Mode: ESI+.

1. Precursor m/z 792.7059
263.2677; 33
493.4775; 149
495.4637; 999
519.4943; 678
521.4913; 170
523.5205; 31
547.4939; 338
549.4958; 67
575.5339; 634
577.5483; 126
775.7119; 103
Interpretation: The ion is C49H94NO6+. A better scan would help confirm this. Elutes at 26.7 min.

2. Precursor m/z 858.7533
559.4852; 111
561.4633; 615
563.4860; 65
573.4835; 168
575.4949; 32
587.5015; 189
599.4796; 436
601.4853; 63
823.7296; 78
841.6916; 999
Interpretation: Best ion formula, uncertain: C54H100NO6+. Some main peaks are unassigned, so the spectrum may be mixed. Elutes at 27.0 min.

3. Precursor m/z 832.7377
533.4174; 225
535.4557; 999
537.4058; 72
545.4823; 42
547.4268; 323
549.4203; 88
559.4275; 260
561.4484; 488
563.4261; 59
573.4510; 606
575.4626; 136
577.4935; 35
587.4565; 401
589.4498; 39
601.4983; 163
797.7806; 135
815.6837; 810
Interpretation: Best ion formula, uncertain: C52H98NO6+. Some main peaks are unassigned, so the spectrum may be mixed. Elutes at 27.0 min.

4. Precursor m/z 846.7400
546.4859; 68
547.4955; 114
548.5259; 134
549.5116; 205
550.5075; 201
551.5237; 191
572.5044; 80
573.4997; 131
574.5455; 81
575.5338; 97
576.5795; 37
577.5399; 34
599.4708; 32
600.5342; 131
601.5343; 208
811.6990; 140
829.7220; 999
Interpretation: Best ion formula, uncertain: C53H98NO6+. The selected precursor is its M+2 isotope peak. Elutes at 26.9 min.

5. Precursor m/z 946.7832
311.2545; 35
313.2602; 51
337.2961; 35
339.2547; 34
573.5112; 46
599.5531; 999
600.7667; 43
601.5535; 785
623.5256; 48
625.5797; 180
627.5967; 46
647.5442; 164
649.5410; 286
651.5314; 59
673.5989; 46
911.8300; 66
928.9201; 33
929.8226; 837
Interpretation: Best ion formula, uncertain: C61H104NO6+. Elutes at 26.9 min.
Peak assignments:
649.5410 = C40H73O6+
625.5797 = C42H75NO2+•
623.5256 = C38H71O6+
601.5535 = C40H73O3+
599.5531 = C44H71+

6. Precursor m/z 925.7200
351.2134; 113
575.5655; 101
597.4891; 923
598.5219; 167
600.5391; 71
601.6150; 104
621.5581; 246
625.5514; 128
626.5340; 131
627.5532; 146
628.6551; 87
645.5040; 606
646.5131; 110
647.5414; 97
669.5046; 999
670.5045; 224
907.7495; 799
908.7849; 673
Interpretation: Ion C59H98NaO6+, likely [M+Na]+ of C59H98O6; structure open. Likely class: Glycerolipids. A better scan would help confirm this. Estimated probability 0.91. Elutes at 27.0 min.
Peak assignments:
669.5046 = C40H70NaO6+
647.5414 = C44H71O3+
645.5040 = C38H70NaO6+
627.5532 = C38H75O6+
625.5514 = C40H74NaO3+
597.4891 = C39H65O4+
351.2134 = C18H32NaO5+

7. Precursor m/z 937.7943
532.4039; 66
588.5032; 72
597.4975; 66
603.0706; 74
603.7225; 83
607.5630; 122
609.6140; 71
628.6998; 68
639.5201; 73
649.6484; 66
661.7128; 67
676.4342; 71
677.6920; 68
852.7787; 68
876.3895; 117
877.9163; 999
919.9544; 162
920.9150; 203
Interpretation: Best ion formula, uncertain: C59H105N2O6+. This ion alone may not settle the call. Some main peaks are unassigned, so the spectrum may be mixed. Elutes at 27.0 min.

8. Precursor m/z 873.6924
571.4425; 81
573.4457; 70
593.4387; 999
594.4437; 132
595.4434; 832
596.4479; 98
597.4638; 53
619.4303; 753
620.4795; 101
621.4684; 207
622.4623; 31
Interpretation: The ion is C55H94NaO6+. A better scan would help confirm this. Elutes at 26.3 min.

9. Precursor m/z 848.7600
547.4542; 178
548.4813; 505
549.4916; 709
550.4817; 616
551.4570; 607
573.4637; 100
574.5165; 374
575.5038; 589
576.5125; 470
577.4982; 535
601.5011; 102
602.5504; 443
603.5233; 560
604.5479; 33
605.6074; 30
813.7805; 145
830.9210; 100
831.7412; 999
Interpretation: Best ion formula, uncertain: C53H100NO6+. The selected precursor is its M+2 isotope peak. Estimated probability 0.57. Elutes at 27.2 min.

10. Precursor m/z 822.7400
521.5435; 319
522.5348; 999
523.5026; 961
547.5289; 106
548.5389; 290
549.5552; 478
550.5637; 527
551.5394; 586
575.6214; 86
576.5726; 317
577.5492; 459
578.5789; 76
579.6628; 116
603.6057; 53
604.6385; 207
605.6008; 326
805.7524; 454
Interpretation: Best ion formula, uncertain: C51H98NO6+. The selected precursor is its M+2 isotope peak. Elutes at 27.1 min.

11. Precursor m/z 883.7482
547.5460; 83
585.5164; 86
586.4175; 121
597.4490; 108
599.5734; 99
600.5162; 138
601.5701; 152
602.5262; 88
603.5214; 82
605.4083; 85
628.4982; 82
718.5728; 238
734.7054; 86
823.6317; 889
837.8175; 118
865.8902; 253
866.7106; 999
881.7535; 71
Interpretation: Best ion formula, uncertain: C55H99N2O6+. This ion alone may not settle the call. Elutes at 26.3 min.

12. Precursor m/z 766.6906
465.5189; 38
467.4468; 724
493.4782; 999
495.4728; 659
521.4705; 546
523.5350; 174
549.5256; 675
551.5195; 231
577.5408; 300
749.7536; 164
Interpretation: Best ion formula, uncertain: C47H92NO6+. Elutes at 26.7 min.

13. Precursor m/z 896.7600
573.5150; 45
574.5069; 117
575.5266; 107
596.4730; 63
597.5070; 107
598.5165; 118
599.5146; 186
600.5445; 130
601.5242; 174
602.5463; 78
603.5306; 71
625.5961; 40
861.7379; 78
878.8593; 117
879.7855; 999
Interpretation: Best ion formula, uncertain: C57H100NO6+. The selected precursor is its M+2 isotope peak. Elutes at 26.6 min.

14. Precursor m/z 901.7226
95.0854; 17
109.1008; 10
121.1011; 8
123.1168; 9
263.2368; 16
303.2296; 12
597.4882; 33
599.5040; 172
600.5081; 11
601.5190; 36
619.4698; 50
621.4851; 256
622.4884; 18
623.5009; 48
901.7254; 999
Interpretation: Best ion formula, uncertain: C57H98NaO6+. Elutes at 26.9 min.
Peak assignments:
901.7254 = C57H98NaO6+ (precursor)
601.5190 = C39H69O4+
599.5040 = C39H67O4+
597.4882 = C39H65O4+
303.2296 = C18H32NaO2+
263.2368 = C18H31O+
109.1008 = C8H13+
95.0854 = C7H11+

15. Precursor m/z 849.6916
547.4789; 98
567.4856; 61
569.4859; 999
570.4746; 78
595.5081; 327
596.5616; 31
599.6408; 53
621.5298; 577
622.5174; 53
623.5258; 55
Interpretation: The ion is C53H94NaO6+. A better scan would help confirm this. Elutes at 26.7 min.

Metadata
Organism: Homo sapiens
Mass spectrometer: LTQ Velos ETD
Run details: clinical group: undiagnosed disease network participant (proband or relative); material: blood plasma; method: LC-MS/MS lipidomics, positive mode
Data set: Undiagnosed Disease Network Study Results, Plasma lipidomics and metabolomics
